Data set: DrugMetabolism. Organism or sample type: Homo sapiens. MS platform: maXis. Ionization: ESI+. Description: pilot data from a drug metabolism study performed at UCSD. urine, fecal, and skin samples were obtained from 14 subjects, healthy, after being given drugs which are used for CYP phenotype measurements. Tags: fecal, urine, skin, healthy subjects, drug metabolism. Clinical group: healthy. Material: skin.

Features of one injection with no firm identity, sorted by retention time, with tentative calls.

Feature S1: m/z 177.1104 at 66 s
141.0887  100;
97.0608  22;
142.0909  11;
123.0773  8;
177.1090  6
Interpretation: C8H17O4+; most likely C8H16O4 as [M+H]+. No structure assigned. A better scan would help confirm this. (p = 0.80).
Fragment ions: 141.0887: C8H13O2+ (loss of 2 H2O)

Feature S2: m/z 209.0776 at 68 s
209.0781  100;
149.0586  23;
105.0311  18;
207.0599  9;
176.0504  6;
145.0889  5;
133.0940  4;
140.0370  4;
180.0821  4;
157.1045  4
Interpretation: Ion formula probably C9H14NaO4+. A better scan would help confirm this.

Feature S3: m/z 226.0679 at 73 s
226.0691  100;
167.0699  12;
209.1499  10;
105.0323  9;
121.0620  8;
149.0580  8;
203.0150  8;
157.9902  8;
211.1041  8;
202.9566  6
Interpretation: Composition C8H13NNaO5+; not identified further. Another ion of the same compound would help confirm this.

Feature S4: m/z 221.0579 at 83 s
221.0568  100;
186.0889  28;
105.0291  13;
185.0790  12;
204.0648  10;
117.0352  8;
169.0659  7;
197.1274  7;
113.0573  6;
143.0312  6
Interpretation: Composition C10H10ClN4+; not identified further. A better scan would help confirm this.

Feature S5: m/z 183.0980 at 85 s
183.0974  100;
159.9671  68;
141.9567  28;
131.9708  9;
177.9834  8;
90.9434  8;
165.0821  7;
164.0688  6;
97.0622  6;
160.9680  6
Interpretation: Likely inorganic or metal-containing ion. (p = 0.80)

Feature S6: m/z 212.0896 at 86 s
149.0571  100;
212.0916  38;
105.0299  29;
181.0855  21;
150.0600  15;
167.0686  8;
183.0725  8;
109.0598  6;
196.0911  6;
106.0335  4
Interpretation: Composition C10H14NO4+; not identified further. A better scan would help confirm this. Some main peaks are unassigned, so the spectrum may be mixed.

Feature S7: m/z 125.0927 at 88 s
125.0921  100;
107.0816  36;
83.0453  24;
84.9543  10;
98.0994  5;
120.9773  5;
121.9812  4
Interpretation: Ion formula probably C6H14NaO+. (p = 0.87).
Structure candidates for C6H14O [M+Na]+, most likely first: Ethyl tert-butyl ether, CCOC(C)(C)C 14%; 2-Hexanol, CCCCC(C)O 6%; 2-Ethyl-1-butanol, CCC(CC)CO 5%; 3-Methyl-2-pentanol, CCC(C)C(C)O 5%; Pinacolyl alcohol, CC(O)C(C)(C)C 5%; other 65%
Fragment ions: 125.0921: precursor; 83.0453: C3H8NaO+ (loss of C3H6)

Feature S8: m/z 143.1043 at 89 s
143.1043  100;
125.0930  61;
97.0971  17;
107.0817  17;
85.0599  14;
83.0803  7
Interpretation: Ion formula probably C6H16NaO2+. Another ion of the same compound would help confirm this. (p = 0.86).
Fragment ions: 143.1043: precursor; 125.0930: C6H14NaO+ (loss of H2O)

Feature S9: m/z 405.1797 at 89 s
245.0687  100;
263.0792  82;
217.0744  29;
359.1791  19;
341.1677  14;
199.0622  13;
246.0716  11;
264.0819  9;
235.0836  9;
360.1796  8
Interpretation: Ion formula probably C24H25N2O4+. A better scan would help confirm this. (p = 0.78).
Fragment ions: 263.0792: C16H11N2O2+; 245.0687: C16H9N2O+; 235.0836: C15H11N2O+; 217.0744: C15H9N2+

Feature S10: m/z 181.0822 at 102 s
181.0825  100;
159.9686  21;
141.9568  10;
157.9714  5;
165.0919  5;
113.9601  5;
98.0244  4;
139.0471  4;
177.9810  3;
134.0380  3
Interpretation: Likely inorganic or metal-containing ion. A better scan would help confirm this. (p = 0.78)

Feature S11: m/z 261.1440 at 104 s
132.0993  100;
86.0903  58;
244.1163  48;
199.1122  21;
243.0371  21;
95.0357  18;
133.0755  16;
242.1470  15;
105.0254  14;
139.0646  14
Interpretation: Neutral losses: NH3 to 244.1163, C5H7NO3 to 132.0993.

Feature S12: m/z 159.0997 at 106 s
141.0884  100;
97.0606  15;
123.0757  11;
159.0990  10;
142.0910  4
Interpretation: Ion formula probably C8H15O3+. A better scan would help confirm this.

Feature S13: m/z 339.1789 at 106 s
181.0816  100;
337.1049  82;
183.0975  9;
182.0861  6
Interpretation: Ion formula probably C16H28NaO6+. (p = 0.52).
Fragment ions: 183.0975: C8H16NaO3+; 181.0816: C8H14NaO3+

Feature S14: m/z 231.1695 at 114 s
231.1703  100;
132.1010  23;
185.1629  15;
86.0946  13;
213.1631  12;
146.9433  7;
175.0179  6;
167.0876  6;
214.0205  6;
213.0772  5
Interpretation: C11H23N2O3+; most likely C11H22N2O3 as [M+H]+. No structure assigned.

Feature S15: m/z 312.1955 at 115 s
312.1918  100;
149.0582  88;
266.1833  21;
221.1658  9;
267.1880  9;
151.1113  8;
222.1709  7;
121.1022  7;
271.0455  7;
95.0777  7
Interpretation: Ion formula probably C20H26NO2+. (p = 0.61).
Fragment ions: 312.1918: precursor; 151.1113: C10H15O+; 149.0582: C9H9O2+; 121.1022: C9H13+
